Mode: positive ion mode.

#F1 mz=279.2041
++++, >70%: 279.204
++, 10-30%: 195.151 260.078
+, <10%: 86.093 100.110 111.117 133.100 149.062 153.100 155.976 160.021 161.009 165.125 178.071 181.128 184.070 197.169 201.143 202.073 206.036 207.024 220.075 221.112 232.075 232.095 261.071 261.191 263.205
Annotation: The ion is C14H28N2NaO2+. This ion alone may not settle the call. Retention time: 4.2 min.

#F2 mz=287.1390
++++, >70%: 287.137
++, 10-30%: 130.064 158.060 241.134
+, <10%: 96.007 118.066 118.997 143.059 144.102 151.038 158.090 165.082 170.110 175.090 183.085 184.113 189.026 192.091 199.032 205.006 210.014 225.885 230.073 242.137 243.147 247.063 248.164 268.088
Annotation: Likely formula C16H18N2O3 ([M+H]+, ion C16H19N2O3+). Confidence 0.84. Retention time: 4.2 min.
Assigned peaks: m/z 96.007 C4H2NO2+ (loss of C12H17NO) | m/z 118.066 C8H8N+ (loss of C8H11NO3) | m/z 130.064 C9H8N+ (loss of C7H11NO3) | m/z 143.059 C9H7N2+ (loss of C7H12O3) | m/z 144.102 C7H14NO2+ (loss of C9H5NO) | m/z 151.038 C8H7O3+ (loss of C8H12N2) | m/z 158.060 C10H8NO+ (loss of C6H11NO2) | m/z 243.147 C15H19N2O+ (loss of CO2) | m/z 287.137 precursor

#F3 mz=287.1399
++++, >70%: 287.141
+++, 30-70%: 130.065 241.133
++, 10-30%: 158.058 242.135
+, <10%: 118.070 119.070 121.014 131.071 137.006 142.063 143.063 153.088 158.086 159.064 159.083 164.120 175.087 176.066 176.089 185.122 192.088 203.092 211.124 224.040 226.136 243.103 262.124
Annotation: Losses from the precursor: CH2O2 to 241.133. By mass alone: 130.065 C9H8N+, 119.070 C5H11O3+. No confident formula. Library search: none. Retention time: 4.1 min.

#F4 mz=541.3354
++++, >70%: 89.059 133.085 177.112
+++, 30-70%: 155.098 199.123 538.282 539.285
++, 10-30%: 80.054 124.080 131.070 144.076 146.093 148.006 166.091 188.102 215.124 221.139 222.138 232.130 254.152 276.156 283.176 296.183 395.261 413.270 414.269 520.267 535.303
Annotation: By mass alone: 144.076 C5H10N3O2+, 131.070 C6H11O3+, 89.059 C4H9O2+. No confident formula. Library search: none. Retention time: 4.0 min.

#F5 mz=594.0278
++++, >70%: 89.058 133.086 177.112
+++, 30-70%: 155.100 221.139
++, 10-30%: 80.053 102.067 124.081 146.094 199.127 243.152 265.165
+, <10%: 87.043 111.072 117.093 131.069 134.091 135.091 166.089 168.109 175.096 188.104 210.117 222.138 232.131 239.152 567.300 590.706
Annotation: By mass alone: 133.086 C6H13O3+, 87.043 C4H7O2+. No confident formula. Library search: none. Retention time: 4.1 min.

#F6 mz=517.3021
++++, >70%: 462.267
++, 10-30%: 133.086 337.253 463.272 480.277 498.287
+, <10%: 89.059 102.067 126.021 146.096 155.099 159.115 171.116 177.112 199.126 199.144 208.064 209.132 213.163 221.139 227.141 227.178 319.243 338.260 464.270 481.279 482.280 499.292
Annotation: By mass alone: 133.086 C6H13O3+, 89.059 C4H9O2+. No confident formula. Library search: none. Retention time: 4.0 min.

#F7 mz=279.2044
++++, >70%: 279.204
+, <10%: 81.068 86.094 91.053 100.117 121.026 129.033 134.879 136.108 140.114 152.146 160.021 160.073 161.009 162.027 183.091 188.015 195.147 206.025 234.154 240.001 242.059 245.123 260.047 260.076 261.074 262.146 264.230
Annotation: The ion is C14H28N2NaO2+. This ion alone may not settle the call. Retention time: 4.2 min.

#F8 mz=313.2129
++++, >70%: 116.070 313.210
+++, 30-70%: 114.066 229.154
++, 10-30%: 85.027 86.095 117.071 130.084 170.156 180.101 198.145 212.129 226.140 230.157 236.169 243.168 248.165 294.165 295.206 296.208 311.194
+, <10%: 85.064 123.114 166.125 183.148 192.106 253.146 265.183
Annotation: Likely formula C16H28N2O4 ([M+H]+, ion C16H29N2O4+). Confidence 0.76. Retention time: 4.0 min.
Assigned peaks: m/z 85.064 C5H9O+ | m/z 86.095 C5H12N+ | m/z 116.070 C5H10NO2+ (loss of C11H19NO2) | m/z 180.101 C10H14NO2+ (loss of C6H15NO2) | m/z 183.148 C10H19N2O+ (loss of C6H10O3) | m/z 212.129 C11H18NO3+ (loss of C5H11NO) | m/z 229.154 C11H21N2O3+ (loss of C5H8O) | m/z 243.168 C12H23N2O3+ (loss of C4H6O) | m/z 248.165 C15H22NO2+ (loss of CH7NO2) | m/z 296.208 C16H28N2O3+• | m/z 313.210 precursor

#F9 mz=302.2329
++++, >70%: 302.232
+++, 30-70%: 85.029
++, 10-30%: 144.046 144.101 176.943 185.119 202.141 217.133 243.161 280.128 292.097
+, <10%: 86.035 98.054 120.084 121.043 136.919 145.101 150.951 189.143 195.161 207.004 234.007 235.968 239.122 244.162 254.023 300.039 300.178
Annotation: Ion formula probably C16H32NO4+. Retention time: 4.1 min.

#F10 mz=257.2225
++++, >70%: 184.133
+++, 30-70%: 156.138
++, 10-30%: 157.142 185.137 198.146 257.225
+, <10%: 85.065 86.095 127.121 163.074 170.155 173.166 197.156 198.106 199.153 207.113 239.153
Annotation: Likely formula C14H28N2O2 ([M+H]+, ion C14H29N2O2+). Class: Carboxylic acids and derivatives. A better scan would help confirm this. Confidence 0.91. Retention time: 4.2 min.
Assigned peaks: m/z 85.065 C5H9O+ (loss of C9H20N2O) | m/z 156.138 C9H18NO+ (loss of C5H11NO) | m/z 184.133 C10H18NO2+ (loss of C4H11N)
Ranked candidates for C14H28N2O2 [M+H]+: CCCCCCCC(=O)NCCCCNC(C)=O (in silico), p=0.20 | not listed, p=0.80

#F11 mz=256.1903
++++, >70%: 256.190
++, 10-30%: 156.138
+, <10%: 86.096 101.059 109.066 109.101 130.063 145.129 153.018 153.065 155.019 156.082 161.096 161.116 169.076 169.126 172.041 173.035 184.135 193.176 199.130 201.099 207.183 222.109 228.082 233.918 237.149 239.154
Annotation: Likely formula C14H25NO3 ([M+H]+, ion C14H26NO3+). Retention time: 4.0 min.

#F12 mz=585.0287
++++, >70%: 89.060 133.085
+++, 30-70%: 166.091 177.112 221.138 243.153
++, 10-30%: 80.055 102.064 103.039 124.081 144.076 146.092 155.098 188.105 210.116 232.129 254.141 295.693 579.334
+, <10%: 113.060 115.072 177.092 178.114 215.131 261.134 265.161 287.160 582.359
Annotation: By mass alone: 113.060 C6H9O2+, 103.039 C4H7O3+, 89.060 C4H9O2+. No confident formula. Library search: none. Retention time: 4.1 min.

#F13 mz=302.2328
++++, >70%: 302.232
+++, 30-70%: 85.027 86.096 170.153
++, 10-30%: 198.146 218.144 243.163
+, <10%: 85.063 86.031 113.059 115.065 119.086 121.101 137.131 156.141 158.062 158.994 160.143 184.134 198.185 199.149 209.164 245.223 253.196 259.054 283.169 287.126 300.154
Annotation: Ion formula probably C16H32NO4+. Retention time: 4.2 min.

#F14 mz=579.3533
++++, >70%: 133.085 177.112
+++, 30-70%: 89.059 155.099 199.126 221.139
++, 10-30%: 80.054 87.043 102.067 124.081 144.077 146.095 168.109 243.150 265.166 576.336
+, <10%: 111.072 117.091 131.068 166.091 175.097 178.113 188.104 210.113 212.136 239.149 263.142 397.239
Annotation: Ion formula probably C32H51O9+. A better scan would help confirm this. Confidence 0.85. Retention time: 4.1 min.
Assigned peaks: m/z 87.043 C4H7O2+ | m/z 117.091 C6H13O2+ | m/z 239.149 C10H23O6+ | m/z 263.142 C19H19O+

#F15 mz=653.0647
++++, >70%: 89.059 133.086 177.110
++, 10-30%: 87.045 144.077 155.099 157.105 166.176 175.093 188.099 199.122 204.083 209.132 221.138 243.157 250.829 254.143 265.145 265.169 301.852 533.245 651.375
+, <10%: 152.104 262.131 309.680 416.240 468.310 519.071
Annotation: By mass alone: 133.086 C6H13O3+, 89.059 C4H9O2+, 87.045 C4H7O2+. No confident formula. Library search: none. Retention time: 4.2 min.

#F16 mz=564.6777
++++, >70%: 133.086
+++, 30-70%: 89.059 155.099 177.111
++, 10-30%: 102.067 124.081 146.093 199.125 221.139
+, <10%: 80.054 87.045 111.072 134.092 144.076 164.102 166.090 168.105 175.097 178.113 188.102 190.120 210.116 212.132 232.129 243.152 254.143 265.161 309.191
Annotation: By mass alone: 133.086 C6H13O3+, 89.059 C4H9O2+. No confident formula. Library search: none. Retention time: 4.0 min.

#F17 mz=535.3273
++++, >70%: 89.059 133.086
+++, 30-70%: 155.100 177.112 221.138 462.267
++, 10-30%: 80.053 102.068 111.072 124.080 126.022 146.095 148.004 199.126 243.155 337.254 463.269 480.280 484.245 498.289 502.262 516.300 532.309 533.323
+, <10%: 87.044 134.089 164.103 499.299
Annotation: Ion formula probably C30H47O8+. A better scan would help confirm this. Much of the strong signal is not assigned to this ion. Retention time: 4.0 min.

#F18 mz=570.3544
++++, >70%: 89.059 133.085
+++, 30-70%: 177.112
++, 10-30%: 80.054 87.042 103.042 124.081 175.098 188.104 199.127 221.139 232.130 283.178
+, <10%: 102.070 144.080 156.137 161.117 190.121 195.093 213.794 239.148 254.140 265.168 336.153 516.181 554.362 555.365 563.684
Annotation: By mass alone: 144.080 C10H10N+, 89.059 C4H9O2+. No confident formula. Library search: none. Retention time: 4.1 min.

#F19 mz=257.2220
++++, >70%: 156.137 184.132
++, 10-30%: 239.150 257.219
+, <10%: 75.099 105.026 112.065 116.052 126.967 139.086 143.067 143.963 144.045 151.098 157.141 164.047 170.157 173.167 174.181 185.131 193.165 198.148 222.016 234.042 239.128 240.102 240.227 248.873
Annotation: Likely formula C14H28N2O2 ([M+H]+, ion C14H29N2O2+). Class: Carboxylic acids and derivatives. A better scan would help confirm this. Confidence 0.91. Retention time: 4.2 min.
Assigned peaks: m/z 184.132 C10H18NO2+ (loss of C4H11N) | m/z 198.148 C11H20NO2+ (loss of C3H9N) | m/z 257.219 precursor
Ranked candidates for C14H28N2O2 [M+H]+: CCCCCCCC(=O)NCCCCNC(C)=O (in silico), p=0.20 | not listed, p=0.80

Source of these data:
Sample origin: Homo sapiens
Instrument: maXis
Study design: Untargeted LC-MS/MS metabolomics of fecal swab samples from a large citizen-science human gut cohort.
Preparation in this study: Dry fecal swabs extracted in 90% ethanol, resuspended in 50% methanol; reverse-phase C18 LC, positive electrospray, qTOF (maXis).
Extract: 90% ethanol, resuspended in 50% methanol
Material: feces
Clinical group: unhealthy (not otherwise specified)
Title: AmericanGut3K dataset
Tags: Fecal
MassIVE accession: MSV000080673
